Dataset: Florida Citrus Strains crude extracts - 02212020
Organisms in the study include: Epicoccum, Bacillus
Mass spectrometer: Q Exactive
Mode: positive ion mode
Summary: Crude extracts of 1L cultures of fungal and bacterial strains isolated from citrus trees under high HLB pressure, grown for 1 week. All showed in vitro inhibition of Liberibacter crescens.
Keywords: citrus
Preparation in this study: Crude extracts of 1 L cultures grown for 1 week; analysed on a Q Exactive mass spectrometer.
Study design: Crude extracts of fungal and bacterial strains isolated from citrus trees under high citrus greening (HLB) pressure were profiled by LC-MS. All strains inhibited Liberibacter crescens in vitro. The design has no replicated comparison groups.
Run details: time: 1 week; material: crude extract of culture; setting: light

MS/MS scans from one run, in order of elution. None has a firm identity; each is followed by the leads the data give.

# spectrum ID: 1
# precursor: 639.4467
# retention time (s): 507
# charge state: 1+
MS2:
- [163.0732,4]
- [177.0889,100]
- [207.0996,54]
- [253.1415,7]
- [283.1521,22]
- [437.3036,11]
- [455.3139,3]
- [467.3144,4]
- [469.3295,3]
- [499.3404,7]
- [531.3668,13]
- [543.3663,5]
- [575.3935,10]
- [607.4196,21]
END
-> Neutral losses: CH4O to 607.4196. No formula scored well. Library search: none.

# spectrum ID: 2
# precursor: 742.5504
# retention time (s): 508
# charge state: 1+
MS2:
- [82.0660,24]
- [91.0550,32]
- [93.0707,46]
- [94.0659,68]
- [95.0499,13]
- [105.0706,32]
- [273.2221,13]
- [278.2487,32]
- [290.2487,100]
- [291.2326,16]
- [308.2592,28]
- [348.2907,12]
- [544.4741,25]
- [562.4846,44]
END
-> Ranked ion formulas (unconfirmed): C41H76NO10+ (score 0.82, explains 100%). The first would be C41H75NO10 as [M+H]+. Assuming C41H76NO10+: main product ions: 562.4846 C35H64NO4+, 544.4741 C35H62NO3+, 348.2907 C22H38NO2+, 308.2592 C19H34NO2+, 291.2326 C19H31O2+, 290.2487 C19H32NO+, 278.2487 C18H32NO+, 273.2221 C19H29O+, 105.0706 C8H9+, 95.0499 C6H7O+, 94.0659 C6H8N+, 93.0707 C7H9+, 91.0550 C7H7+, 82.0660 C5H8N+. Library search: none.

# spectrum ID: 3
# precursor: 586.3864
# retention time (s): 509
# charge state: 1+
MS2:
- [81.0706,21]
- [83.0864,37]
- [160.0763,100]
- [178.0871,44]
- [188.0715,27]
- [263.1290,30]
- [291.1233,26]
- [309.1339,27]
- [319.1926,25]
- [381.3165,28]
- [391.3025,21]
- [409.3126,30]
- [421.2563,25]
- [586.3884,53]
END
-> Ranked ion formulas (unconfirmed): C33H52N3O6+ (score 0.64, explains 95%). The first would be C33H51N3O6 as [M+H]+. Assuming C33H52N3O6+: fragments: 409.3126 C28H41O2+, 391.3025 C28H39O+, 381.3165 C27H41O+, 319.1926 C19H27O4+, 263.1290 C15H19O4+, 188.0715 C11H10NO2+, 178.0871 C10H12NO2+, 160.0763 C10H10NO+, 83.0864 C6H11+, 81.0706 C6H9+. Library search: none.

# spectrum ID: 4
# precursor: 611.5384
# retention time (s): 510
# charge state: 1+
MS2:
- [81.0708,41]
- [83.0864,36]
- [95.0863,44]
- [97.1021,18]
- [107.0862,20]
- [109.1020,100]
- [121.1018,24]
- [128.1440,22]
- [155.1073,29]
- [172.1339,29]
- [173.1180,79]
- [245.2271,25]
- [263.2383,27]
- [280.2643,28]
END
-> Ranked ion formulas (unconfirmed): C36H71N2O5+ (score 0.81, explains 100%). Assuming C36H71N2O5+: assigned ions: 280.2643 C18H34NO+, 263.2383 C18H31O+, 245.2271 C18H29+, 173.1180 C9H17O3+, 172.1339 C9H18NO2+, 155.1073 C9H15O2+, 128.1440 C8H18N+, 121.1018 C9H13+, 109.1020 C8H13+, 107.0862 C8H11+, 97.1021 C7H13+, 95.0863 C7H11+, 83.0864 C6H11+, 81.0708 C6H9+. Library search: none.

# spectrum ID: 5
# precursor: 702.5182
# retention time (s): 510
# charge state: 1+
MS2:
- [83.0864,53] "C6H11+"
- [97.1020,39] "C7H13+"
- [111.0812,26] "C7H11O+"
- [125.0967,47] "C8H13O+"
- [157.0864,20] "C8H13O3+"
- [175.0972,47] "C8H15O4+"
- [189.1128,53] "C9H17O4+"
- [213.1127,98] "C11H17O4+"
- [227.1285,100] "C12H19O4+"
- [383.2076,96] "C20H31O7+"
- [401.2184,63] "C20H33O8+"
- [497.3855,40] "C29H53O6+"
- [511.4014,41] "C30H55O6+ (C8H17NO4 lost)"
- [667.4799,52] "C38H67O9+ (H2O + NH3 lost)"
END
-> Ion formula probably C38H72NO10+.

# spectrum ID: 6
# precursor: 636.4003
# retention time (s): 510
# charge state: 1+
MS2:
- [85.1021,17] "C6H13+"
- [87.0448,5] "C4H7O2+"
- [89.0606,100] "C4H9O2+"
- [97.1022,4] "C7H13+"
- [111.1176,4] "C8H15+"
- [117.0917,7] "C6H13O2+"
- [133.0865,54] "C6H13O3+"
- [177.1129,20] "C8H17O4+"
- [221.1394,4]
- [257.2486,13] "C16H33O2+"
- [301.2755,7] "C18H37O3+"
- [371.2296,10] "C16H35O9+"
- [539.4174,42] "C28H59O9+ (H3NO3S lost)"
- [556.4442,22]
END
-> [M+NH4]+ of C28H58O12S; a weak lead is CCCCCCCCCCCCOCCOCCOCCOCCOCCOCCOCCOCCOS(=O)(=O)O or something close to it. (p = 0.59).
Chance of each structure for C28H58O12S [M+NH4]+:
- CCCCCCCCCCCCOCCOCCOCCOCCOCCOCCOCCOCCOS(=O)(=O)O: 0.59
- not listed: 0.41

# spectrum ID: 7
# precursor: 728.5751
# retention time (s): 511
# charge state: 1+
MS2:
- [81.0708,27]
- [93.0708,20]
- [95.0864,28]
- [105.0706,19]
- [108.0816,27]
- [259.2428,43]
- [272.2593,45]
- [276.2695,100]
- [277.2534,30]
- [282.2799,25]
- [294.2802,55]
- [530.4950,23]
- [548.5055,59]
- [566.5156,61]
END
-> Low-mass fragments fit 108.0816 C7H10N+, 105.0706 C8H9+, 95.0864 C7H11+, 93.0708 C7H9+, 81.0708 C6H9+. Ranked ion formulas (unconfirmed): C45H79NO4P+ (score 0.09, explains 100%). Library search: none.

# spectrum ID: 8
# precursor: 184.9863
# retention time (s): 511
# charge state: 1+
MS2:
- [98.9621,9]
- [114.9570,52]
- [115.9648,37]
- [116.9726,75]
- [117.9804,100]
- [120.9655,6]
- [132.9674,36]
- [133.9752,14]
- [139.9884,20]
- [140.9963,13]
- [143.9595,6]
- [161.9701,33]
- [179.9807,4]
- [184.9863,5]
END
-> Likely inorganic or metal-containing ion. (p = 0.80)

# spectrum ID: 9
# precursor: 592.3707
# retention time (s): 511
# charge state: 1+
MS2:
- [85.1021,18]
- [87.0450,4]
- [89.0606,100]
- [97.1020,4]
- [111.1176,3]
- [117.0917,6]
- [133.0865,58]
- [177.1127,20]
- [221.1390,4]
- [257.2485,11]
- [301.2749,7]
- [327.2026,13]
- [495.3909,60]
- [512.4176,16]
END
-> Low-mass fragments fit 133.0865 C6H13O3+, 117.0917 C6H13O2+, 89.0606 C4H9O2+, 85.1021 C6H13+. Commonly read as 133.0865 (polyethylene glycol unit), 89.0606 (polyethylene glycol unit), though other structures fit. No formula scored well. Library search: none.

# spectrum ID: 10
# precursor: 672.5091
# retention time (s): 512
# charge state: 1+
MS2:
- [81.0708,22] "C6H9+"
- [83.0865,21] "C6H11+"
- [95.0863,30] "C7H11+"
- [97.1020,33] "C7H13+"
- [109.1020,51] "C8H13+"
- [125.0967,42] "C8H13O+"
- [173.1179,16] "C9H17O3+"
- [189.1129,45] "C9H17O4+"
- [227.1284,100] "C12H19O4+"
- [381.2294,39]
- [399.2397,60] "C21H35O7+"
- [467.3738,30] "C28H51O5+"
- [483.3698,25] "C28H51O6+ (C9H19NO3 lost)"
- [637.4681,24] "C37H65O8+ (H2O + NH3 lost)"
END
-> Ion formula probably C37H70NO9+.

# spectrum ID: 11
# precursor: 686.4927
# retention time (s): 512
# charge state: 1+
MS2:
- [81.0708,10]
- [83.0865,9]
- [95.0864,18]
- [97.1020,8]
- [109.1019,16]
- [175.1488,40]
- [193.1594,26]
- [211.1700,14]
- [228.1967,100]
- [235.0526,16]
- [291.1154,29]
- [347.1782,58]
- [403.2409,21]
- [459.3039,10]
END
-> Low-mass fragments fit 109.1019 C8H13+, 97.1020 C7H13+, 95.0864 C7H11+, 83.0865 C6H11+, 81.0708 C6H9+. Ranked ion formulas (unconfirmed): C41H69NO5P+ (score 0.16, explains 100%). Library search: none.

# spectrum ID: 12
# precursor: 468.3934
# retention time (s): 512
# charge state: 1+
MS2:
- [83.0866,4]
- [85.1021,18] "C6H13+"
- [87.0449,3]
- [89.0606,100]
- [95.0863,3]
- [97.1021,5] "C7H13+"
- [111.1175,4]
- [133.0865,53]
- [152.1075,3]
- [177.1128,16]
- [257.2482,8] "C16H33O2+"
- [283.1760,14] "C12H27O7+ (C12H27N lost)"
- [301.2769,4]
- [451.3647,21] "C24H51O7+ (NH3 lost)"
END
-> Likely formula C24H50O7 ([M+NH4]+, ion C24H54NO7+). (p = 0.81).
Chance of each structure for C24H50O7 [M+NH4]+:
- Hexaethylene glycol monododecyl ether, CCCCCCCCCCCCOCCOCCOCCOCCOCCOCCO: 0.20
- CCCCCCCCCCC(C)OCCOCCOCCOCCOCCOCCO (in silico): 0.05
- not listed: 0.75

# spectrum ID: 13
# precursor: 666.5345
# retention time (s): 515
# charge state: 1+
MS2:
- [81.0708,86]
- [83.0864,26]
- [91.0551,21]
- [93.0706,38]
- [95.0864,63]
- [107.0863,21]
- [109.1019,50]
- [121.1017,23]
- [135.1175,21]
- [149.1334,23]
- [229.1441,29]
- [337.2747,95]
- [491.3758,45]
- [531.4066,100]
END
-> Ranked ion formulas (unconfirmed): C39H72NO7+ (score 0.50, explains 91%). Assuming C39H72NO7+: assigned ions: 491.3758 C30H51O5+, 337.2747 C21H37O3+, 229.1441 C12H21O4+, 149.1334 C11H17+, 135.1175 C10H15+, 121.1017 C9H13+, 109.1019 C8H13+, 107.0863 C8H11+, 95.0864 C7H11+, 93.0706 C7H9+, 91.0551 C7H7+, 83.0864 C6H11+, 81.0708 C6H9+. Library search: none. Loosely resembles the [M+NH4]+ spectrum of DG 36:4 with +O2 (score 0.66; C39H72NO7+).

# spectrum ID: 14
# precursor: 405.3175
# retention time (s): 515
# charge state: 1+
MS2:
- [81.0709,19] "C6H9+"
- [83.0864,50] "C6H11+"
- [95.0864,23] "C7H11+"
- [157.1016,27] "C12H13+"
- [183.1176,15] "C14H15+"
- [197.1336,17] "C15H17+"
- [207.1178,15] "C16H15+ (C13H26O lost)"
- [209.1333,25] "C16H17+ (C13H24O lost)"
- [221.1332,66] "C17H17+ (C12H24O lost)"
- [233.1337,14] "C18H17+ (C11H24O lost)"
- [247.1489,100] "C19H19+ (C10H22O lost)"
- [249.1646,56] "C19H21+ (C10H20O lost)"
- [303.2116,14] "C23H27+ (C6H14O lost)"
- [405.3186,46] "C29H41O+ (precursor)"
END
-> Ion formula probably C29H41O+. This ion alone may not settle the call. (p = 0.52)

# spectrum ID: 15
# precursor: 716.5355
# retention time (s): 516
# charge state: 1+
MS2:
- [81.0707,7] "C6H9+"
- [83.0863,11] "C6H11+"
- [97.1020,37] "C7H13+"
- [107.0863,9] "C8H11+"
- [125.0967,51] "C8H13O+"
- [153.0914,7] "C9H13O2+"
- [171.1021,12] "C9H15O3+"
- [189.1128,52] "C9H17O4+"
- [227.1285,100] "C12H19O4+"
- [245.1391,9] "C12H21O5+"
- [397.2233,51]
- [415.2339,31] "C21H35O8+"
- [511.4012,39] "C30H55O6+"
- [681.4955,23] "C39H69O9+ (H2O + NH3 lost)"
END
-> Ion formula probably C39H74NO10+.

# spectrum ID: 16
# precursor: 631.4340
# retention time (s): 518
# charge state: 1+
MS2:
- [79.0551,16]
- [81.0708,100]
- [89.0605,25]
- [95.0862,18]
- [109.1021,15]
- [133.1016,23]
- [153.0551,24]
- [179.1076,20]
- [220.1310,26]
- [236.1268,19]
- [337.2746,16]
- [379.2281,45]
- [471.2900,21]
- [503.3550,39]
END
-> Low-mass fragments fit 133.1016 C10H13+, 109.1021 C8H13+, 95.0862 C7H11+, 89.0605 C4H9O2+, 81.0708 C6H9+, 79.0551 C6H7+. Commonly read as 89.0605 (polyethylene glycol unit), though other structures fit. No formula scored well. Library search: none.

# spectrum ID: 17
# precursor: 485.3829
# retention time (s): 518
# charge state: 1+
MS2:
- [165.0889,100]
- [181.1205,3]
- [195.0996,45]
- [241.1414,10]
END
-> Ranked ion formulas (unconfirmed): C26H54NaO6+ (score 0.14, explains 100%). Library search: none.

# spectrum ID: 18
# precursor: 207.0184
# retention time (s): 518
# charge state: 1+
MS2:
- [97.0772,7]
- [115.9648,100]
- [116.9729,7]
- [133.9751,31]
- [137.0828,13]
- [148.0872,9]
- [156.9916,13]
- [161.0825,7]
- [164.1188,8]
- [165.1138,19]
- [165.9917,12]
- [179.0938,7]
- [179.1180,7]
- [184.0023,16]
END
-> No formula scored well. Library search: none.

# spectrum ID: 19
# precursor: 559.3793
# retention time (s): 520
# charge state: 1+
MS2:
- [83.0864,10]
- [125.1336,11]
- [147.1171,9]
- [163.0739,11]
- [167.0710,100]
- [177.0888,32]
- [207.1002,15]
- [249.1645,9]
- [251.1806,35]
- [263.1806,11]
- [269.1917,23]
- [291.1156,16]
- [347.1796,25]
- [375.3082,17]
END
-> Low-mass fragments fit 147.1171 C11H15+, 125.1336 C9H17+, 83.0864 C6H11+. No formula scored well. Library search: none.

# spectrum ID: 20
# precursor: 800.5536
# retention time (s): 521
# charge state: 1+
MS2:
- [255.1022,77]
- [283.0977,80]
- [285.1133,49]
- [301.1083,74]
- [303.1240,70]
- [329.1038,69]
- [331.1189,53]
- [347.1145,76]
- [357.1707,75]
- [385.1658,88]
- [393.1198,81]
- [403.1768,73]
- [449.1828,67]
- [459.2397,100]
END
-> No formula scored well. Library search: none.

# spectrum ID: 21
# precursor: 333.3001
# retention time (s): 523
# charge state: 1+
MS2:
- [85.1022,17] "C6H13+"
- [89.0606,100]
- [91.0549,2]
- [95.0862,3]
- [97.1023,2]
- [105.0706,3]
- [107.0711,5] "C4H11O3+"
- [130.0872,2]
- [133.0864,17]
- [149.1330,4] "C11H17+ (C8H24O4 lost)"
- [151.0970,33] "C6H15O4+ (C13H26 lost)"
- [163.0734,6]
- [309.3499,3]
- [333.2993,3] "C19H41O4+ (precursor)"
END
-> [M+H]+ of C19H40O4; a weak lead is 2-[2-(2-tridecoxyethoxy)ethoxy]ethanol, CCCCCCCCCCCCCOCCOCCOCCO or something close to it. (p = 0.52).
Chance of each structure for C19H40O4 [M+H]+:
- 2-[2-(2-tridecoxyethoxy)ethoxy]ethanol, CCCCCCCCCCCCCOCCOCCOCCO: 0.36
- 2-[2-[2-(11-methyldodecoxy)ethoxy]ethoxy]ethanol, CC(C)CCCCCCCCCCOCCOCCOCCO: 0.04
- not listed: 0.60

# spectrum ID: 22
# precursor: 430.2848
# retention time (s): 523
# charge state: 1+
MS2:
- [85.1021,14] "C6H13+"
- [89.0606,95] "C4H9O2+"
- [107.0711,6] "C4H11O3+"
- [133.0865,31] "C6H13O3+"
- [151.0971,100] "C6H15O4+"
- [271.2642,3]
- [333.3011,75] "C19H41O4+ (H3NO3S lost)"
END
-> [M+NH4]+ of C19H40O7S; a weak lead is 2-[2-(2-tridecoxyethoxy)ethoxy]ethyl hydrogen sulfate, CCCCCCCCCCCCCOCCOCCOCCOS(=O)(=O)O or something close to it. (p = 0.58).
Chance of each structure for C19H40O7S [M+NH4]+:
- 2-[2-(2-tridecoxyethoxy)ethoxy]ethyl hydrogen sulfate, CCCCCCCCCCCCCOCCOCCOCCOS(=O)(=O)O: 0.58
- not listed: 0.42

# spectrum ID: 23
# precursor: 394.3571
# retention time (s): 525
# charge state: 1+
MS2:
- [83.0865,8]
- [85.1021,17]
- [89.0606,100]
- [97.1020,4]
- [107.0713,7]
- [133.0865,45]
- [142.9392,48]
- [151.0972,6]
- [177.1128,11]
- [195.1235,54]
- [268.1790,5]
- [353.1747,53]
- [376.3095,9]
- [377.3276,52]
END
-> Low-mass fragments fit 133.0865 C6H13O3+, 107.0713 C4H11O3+, 89.0606 C4H9O2+, 85.1021 C6H13+, 83.0865 C6H11+. Commonly read as 133.0865 (polyethylene glycol unit), 89.0606 (polyethylene glycol unit), though other structures fit. No formula scored well. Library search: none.

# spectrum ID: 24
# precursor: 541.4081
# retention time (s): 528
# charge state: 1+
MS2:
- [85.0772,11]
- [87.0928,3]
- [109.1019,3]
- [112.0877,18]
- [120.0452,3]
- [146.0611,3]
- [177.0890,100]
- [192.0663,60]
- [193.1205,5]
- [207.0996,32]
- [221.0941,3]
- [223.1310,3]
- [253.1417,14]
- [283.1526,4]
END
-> Low-mass fragments fit 112.0877 C5H10N3+, 85.0772 C4H9N2+. No formula scored well. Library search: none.

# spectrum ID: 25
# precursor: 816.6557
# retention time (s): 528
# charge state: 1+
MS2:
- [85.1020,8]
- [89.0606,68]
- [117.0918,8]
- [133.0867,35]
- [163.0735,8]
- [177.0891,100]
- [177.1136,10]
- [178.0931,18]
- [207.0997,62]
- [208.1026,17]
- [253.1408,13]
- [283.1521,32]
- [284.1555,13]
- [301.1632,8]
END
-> Low-mass fragments fit 133.0867 C6H13O3+, 117.0918 C6H13O2+, 89.0606 C4H9O2+, 85.1020 C6H13+. Commonly read as 133.0867 (polyethylene glycol unit), 89.0606 (polyethylene glycol unit), though other structures fit. No formula scored well. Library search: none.

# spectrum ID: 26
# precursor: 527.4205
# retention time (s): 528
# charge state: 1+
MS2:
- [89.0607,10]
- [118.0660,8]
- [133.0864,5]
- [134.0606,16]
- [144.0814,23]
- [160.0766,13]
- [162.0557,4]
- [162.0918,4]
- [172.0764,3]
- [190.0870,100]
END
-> Low-mass fragments fit 144.0814 C10H10N+, 118.0660 C8H8N+, 89.0607 C4H9O2+. Ranked ion formulas (unconfirmed): C26H60N2O6P+ (score 0.10, explains 92%). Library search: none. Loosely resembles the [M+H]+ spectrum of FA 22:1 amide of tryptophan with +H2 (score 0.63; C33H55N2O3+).

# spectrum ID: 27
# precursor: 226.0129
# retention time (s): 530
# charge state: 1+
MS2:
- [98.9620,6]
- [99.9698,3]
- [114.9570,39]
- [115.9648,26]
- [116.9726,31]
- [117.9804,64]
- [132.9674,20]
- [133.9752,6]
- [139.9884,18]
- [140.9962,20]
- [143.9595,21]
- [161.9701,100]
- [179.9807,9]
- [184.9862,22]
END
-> Likely inorganic or metal-containing ion. (p = 0.80)

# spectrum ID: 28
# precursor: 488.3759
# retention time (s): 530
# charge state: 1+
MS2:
- [115.9648,56]
- [133.9753,14]
- [156.9909,7]
- [157.1018,13] "C12H13+"
- [159.1172,11] "C12H15+"
- [195.0687,14] "C13H9NO+•"
- [213.9320,23]
- [231.9428,16]
- [236.9483,13]
- [265.1467,7]
- [377.3221,100] "C28H41+ (C2H9NO4 lost)"
- [393.3169,7] "C28H41O+ (C2H9NO3 lost)"
- [401.1517,12]
- [419.1617,10]
END
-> Ion formula probably C30H50NO4+. (p = 0.67)

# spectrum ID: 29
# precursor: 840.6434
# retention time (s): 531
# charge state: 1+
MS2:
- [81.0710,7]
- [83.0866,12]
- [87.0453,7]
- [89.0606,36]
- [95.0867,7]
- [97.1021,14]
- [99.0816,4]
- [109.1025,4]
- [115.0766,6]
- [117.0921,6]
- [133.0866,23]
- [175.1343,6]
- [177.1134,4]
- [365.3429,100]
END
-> Low-mass fragments fit 133.0866 C6H13O3+, 117.0921 C6H13O2+, 115.0766 C6H11O2+, 97.1021 C7H13+, 95.0867 C7H11+, 89.0606 C4H9O2+, 83.0866 C6H11+. Commonly read as 133.0866 (polyethylene glycol unit), 89.0606 (polyethylene glycol unit), though other structures fit. No formula scored well. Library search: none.
